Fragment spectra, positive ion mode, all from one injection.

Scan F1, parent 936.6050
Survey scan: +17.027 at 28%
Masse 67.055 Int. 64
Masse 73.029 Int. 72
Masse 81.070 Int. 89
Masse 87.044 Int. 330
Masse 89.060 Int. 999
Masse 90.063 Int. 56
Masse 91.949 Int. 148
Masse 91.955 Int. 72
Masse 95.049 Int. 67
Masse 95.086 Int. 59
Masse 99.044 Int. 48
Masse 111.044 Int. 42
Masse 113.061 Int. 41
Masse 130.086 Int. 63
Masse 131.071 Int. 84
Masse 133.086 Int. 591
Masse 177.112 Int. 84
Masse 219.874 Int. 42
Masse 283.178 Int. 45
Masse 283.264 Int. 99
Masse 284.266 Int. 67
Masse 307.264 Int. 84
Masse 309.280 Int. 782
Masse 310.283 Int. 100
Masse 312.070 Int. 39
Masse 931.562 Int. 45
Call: Small ions: 95.086 C7H11+, 89.060 C4H9O2+, 87.044 C4H7O2+, 81.070 C6H9+, 73.029 C3H5O2+, 67.055 C5H7+. Often a marker: 89.060 (polyethylene glycol unit); isomers are possible. No formula scored well. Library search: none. It comes off at 393 s. Collision energy 27.5.

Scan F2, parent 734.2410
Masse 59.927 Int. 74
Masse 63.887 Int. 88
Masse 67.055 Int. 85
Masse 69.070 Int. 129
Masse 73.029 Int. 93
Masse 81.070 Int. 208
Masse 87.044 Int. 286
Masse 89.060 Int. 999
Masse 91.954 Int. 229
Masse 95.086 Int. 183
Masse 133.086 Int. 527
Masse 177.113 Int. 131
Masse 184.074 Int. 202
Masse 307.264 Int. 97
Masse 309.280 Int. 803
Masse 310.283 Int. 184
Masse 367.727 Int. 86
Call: Small ions: 95.086 C7H11+, 89.060 C4H9O2+, 87.044 C4H7O2+, 81.070 C6H9+, 73.029 C3H5O2+, 69.070 C5H9+, 67.055 C5H7+. Often a marker: 89.060 (polyethylene glycol unit); isomers are possible. Tentative formulas, best first: C36H41NNaO14+ (score 0.10, explains 78%). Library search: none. The spectrum may be mixed. It comes off at 396 s. Collision energy 27.5.

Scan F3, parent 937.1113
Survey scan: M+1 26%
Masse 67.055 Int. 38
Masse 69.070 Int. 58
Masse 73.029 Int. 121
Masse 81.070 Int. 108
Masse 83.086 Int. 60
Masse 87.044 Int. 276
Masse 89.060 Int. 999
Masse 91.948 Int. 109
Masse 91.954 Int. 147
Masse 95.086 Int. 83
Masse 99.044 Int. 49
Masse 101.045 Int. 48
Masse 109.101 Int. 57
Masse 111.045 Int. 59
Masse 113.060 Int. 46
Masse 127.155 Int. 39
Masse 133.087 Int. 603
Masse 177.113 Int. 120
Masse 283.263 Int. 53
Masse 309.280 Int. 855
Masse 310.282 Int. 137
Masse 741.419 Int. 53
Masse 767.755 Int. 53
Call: Small ions: 95.086 C7H11+, 89.060 C4H9O2+, 87.044 C4H7O2+, 83.086 C6H11+, 81.070 C6H9+, 73.029 C3H5O2+, 69.070 C5H9+. Often a marker: 89.060 (polyethylene glycol unit); isomers are possible. No formula scored well. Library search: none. It comes off at 396 s. Collision energy 27.5.

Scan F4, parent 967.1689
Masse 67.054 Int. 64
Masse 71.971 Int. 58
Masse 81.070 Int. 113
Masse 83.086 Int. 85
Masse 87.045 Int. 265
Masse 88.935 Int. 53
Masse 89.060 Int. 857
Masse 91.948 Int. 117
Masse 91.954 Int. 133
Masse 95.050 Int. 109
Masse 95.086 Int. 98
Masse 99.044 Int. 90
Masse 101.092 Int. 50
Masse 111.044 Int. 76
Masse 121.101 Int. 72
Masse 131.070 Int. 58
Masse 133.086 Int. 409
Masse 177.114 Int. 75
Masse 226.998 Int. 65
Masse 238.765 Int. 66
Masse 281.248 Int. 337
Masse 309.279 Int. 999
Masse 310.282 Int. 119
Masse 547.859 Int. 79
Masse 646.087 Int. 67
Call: Small ions: 121.101 C9H13+, 95.086 C7H11+, 89.060 C4H9O2+, 87.045 C4H7O2+, 83.086 C6H11+, 81.070 C6H9+, 67.054 C5H7+. Often a marker: 89.060 (polyethylene glycol unit); isomers are possible. No formula scored well. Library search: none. The spectrum may be mixed. It comes off at 396 s. Collision energy 27.5.

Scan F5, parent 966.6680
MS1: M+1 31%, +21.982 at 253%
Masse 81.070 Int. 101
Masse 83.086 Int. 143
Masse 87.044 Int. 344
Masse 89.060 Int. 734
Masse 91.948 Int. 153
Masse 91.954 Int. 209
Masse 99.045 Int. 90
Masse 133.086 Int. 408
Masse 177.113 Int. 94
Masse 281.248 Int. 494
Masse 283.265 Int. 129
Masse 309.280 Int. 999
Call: Small ions: 89.060 C4H9O2+, 87.044 C4H7O2+, 83.086 C6H11+, 81.070 C6H9+. Often a marker: 89.060 (polyethylene glycol unit); isomers are possible. No formula scored well. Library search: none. It comes off at 396 s. Collision energy 27.5.

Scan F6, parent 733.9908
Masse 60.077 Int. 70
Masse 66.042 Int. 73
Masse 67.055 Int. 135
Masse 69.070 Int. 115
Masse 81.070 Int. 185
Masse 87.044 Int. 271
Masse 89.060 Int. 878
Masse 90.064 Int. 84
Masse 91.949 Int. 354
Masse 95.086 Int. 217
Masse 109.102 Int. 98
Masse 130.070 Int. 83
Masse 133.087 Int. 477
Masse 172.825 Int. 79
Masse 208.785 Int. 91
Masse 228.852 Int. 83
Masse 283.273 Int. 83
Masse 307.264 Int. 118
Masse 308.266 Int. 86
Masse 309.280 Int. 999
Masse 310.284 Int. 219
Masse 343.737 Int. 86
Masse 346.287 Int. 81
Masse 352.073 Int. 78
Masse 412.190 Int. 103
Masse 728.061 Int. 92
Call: Small ions: 109.102 C8H13+, 95.086 C7H11+, 89.060 C4H9O2+, 87.044 C4H7O2+, 81.070 C6H9+, 69.070 C5H9+, 67.055 C5H7+. Often a marker: 89.060 (polyethylene glycol unit); isomers are possible. No formula scored well. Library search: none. The spectrum may be mixed. It comes off at 396 s. Collision energy 27.5.

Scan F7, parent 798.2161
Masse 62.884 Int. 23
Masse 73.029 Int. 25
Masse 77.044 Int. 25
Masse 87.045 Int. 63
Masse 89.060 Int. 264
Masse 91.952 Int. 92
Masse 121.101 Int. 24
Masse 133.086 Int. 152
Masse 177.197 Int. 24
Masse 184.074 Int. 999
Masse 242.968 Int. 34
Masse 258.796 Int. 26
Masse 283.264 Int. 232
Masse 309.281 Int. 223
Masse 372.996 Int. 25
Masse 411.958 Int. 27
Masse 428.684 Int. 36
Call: Small ions: 89.060 C4H9O2+, 87.045 C4H7O2+. Often a marker: 89.060 (polyethylene glycol unit); isomers are possible. No formula scored well. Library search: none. The spectrum may be mixed. It comes off at 399 s. Collision energy 27.5.

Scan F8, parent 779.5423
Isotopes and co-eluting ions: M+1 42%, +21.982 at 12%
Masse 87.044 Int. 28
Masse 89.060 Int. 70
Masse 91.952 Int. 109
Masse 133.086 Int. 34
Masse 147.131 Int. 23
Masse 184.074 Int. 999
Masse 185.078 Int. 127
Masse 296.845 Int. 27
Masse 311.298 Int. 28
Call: Likely the lipid PC 36:6 (C44H76NO8P, [M+H]+). What was isolated is the M+1 isotope of that ion. Confidence 0.83. It comes off at 401 s. Collision energy 27.5.

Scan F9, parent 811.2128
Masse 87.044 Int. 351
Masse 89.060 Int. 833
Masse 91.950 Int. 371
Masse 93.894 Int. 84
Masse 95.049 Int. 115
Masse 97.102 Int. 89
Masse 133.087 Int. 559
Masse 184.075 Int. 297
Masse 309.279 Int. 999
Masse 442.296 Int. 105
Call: Small ions: 97.102 C7H13+, 89.060 C4H9O2+, 87.044 C4H7O2+. Often a marker: 89.060 (polyethylene glycol unit); isomers are possible. No formula scored well. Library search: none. The spectrum may be mixed. It comes off at 401 s. Collision energy 27.5.

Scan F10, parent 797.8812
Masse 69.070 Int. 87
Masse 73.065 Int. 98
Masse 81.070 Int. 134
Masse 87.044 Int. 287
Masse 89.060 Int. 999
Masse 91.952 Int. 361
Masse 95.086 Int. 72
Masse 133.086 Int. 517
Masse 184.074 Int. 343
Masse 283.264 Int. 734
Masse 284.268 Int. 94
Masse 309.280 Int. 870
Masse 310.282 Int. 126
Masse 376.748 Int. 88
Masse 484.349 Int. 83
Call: Small ions: 95.086 C7H11+, 89.060 C4H9O2+, 87.044 C4H7O2+, 81.070 C6H9+, 69.070 C5H9+. Often a marker: 89.060 (polyethylene glycol unit); isomers are possible. No formula scored well. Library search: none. The spectrum may be mixed. It comes off at 401 s. Collision energy 27.5.

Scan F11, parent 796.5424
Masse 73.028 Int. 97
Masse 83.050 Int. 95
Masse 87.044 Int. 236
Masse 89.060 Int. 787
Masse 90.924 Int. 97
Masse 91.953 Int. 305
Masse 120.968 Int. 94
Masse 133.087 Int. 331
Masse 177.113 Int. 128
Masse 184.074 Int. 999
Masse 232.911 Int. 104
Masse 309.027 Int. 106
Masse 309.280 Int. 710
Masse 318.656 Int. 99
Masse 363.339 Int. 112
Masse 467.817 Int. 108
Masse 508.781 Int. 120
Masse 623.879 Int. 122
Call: Small ions: 89.060 C4H9O2+, 87.044 C4H7O2+, 73.028 C3H5O2+. Often a marker: 89.060 (polyethylene glycol unit); isomers are possible. No formula scored well. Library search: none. The spectrum may be mixed. It comes off at 401 s. Collision energy 27.5.

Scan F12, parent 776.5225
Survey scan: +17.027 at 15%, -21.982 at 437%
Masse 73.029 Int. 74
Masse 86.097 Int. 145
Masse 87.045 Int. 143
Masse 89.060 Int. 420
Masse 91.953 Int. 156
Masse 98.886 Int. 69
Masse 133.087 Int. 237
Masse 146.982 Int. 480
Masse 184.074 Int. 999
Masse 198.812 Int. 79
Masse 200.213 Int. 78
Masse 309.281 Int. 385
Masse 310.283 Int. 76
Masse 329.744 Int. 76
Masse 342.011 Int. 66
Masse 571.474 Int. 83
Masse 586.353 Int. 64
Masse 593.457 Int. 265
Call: C44H75NO8P+; most likely C44H74NO8P as [M+H]+. No structure assigned. Class: Glycerophospholipids. A better scan would help confirm this. Confidence 0.91. It comes off at 404 s. Collision energy 27.5.
Assigned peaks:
- 586.353 C30H53NO8P+
- 571.474 C37H63O4+
- 309.281 C20H37O2+
- 184.074 C5H15NO4P+
- 87.045 C4H7O2+
- 86.097 C5H12N+
- 73.029 C3H5O2+

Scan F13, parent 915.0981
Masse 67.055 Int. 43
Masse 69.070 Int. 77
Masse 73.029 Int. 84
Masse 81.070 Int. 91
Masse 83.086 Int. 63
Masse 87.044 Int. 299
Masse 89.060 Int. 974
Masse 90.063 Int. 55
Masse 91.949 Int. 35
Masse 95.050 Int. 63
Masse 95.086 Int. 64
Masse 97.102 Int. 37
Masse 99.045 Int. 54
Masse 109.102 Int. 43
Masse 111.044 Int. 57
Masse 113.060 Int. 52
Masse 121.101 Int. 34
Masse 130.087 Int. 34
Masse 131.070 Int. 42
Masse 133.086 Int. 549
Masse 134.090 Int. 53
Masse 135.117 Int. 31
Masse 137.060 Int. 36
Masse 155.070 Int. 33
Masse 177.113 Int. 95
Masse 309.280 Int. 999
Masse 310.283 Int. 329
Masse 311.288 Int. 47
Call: Small ions: 95.086 C7H11+, 89.060 C4H9O2+, 87.044 C4H7O2+, 83.086 C6H11+, 81.070 C6H9+, 73.029 C3H5O2+, 69.070 C5H9+. Often a marker: 89.060 (polyethylene glycol unit); isomers are possible. No formula scored well. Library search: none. The spectrum may be mixed. It comes off at 404 s. Collision energy 27.5.

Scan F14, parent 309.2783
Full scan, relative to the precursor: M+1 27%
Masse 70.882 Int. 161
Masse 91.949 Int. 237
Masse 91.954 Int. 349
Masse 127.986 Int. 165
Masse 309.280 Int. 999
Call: Best ion formula, uncertain: C20H37O2+. It comes off at 407 s. Collision energy 27.5.

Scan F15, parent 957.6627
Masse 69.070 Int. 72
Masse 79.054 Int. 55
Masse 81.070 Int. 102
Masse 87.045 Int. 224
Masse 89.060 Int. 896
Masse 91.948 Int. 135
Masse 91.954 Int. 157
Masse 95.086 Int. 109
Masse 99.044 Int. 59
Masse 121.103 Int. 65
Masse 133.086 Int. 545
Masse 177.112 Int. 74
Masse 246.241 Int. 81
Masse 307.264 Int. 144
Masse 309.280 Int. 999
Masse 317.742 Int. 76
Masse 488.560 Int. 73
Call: Small ions: 121.103 C9H13+, 95.086 C7H11+, 89.060 C4H9O2+, 87.045 C4H7O2+, 81.070 C6H9+, 69.070 C5H9+. Often a marker: 89.060 (polyethylene glycol unit); isomers are possible. No formula scored well. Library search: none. The spectrum may be mixed. It comes off at 407 s. Collision energy 27.5.

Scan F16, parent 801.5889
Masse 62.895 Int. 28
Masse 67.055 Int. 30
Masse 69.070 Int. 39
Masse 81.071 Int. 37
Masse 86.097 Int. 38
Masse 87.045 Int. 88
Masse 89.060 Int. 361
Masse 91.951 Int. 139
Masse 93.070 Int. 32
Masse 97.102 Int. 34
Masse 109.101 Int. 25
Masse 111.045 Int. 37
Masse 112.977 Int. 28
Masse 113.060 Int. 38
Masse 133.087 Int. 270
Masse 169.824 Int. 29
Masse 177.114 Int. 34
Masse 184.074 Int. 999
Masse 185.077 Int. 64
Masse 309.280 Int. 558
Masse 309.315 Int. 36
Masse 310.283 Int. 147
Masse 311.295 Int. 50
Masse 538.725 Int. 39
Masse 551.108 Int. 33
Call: Tentatively the lipid PC 36:3;O (C44H82NO9P, [M+H]+). What was isolated is the M+1 isotope of that ion. Confidence 0.65. The spectrum may be mixed. It comes off at 407 s. Collision energy 27.5.

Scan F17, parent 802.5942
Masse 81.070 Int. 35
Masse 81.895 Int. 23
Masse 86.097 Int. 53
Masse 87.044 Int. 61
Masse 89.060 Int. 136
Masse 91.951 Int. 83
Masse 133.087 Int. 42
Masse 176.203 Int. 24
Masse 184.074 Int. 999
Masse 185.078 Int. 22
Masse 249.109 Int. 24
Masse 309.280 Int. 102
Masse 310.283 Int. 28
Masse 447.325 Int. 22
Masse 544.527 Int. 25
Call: Likely the lipid PC 36:2;O (C44H84NO9P, [M+H]+). Confidence 0.87. The spectrum may be mixed. It comes off at 407 s. Collision energy 27.5.
Assigned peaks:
- 309.280 C20H37O2+
- 184.074 C5H15NO4P+
- 87.044 C4H7O2+
- 86.097 C5H12N+

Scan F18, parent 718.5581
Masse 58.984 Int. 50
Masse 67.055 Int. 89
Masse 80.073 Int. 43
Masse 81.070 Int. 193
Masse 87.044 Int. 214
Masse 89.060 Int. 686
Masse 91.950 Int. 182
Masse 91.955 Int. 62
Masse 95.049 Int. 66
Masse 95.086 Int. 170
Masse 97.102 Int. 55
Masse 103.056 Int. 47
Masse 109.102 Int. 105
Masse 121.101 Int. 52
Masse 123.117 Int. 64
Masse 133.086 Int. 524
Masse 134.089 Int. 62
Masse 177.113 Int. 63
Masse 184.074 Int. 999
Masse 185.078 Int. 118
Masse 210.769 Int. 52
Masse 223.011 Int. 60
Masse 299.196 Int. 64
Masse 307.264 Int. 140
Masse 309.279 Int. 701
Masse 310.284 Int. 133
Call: Likely the lipid SM 34:2;O3 (C39H77N2O7P, [M+H]+). What was isolated is the M+1 isotope of that ion. Confidence 0.80. The spectrum may be mixed. It comes off at 407 s. Collision energy 27.5.

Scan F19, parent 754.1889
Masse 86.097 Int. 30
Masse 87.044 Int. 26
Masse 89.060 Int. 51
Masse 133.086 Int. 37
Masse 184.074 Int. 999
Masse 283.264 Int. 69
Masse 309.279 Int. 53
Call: Small ions: 89.060 C4H9O2+. Tentative formulas, best first: C25H40NO25+ (score 0.31, explains 86%). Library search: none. The spectrum may be mixed. It comes off at 412 s. Collision energy 27.5.

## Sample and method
Sample origin: Mus musculus
Acquired on: Thermo Q Exactive Orbitrap
Study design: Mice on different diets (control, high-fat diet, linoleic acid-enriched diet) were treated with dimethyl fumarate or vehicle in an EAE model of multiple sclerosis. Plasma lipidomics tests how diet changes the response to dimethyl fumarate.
Medium: control diet
Material: blood plasma
Treatment: vehicle
Run details: sample source: Plasma; diet: ctrl
Dataset: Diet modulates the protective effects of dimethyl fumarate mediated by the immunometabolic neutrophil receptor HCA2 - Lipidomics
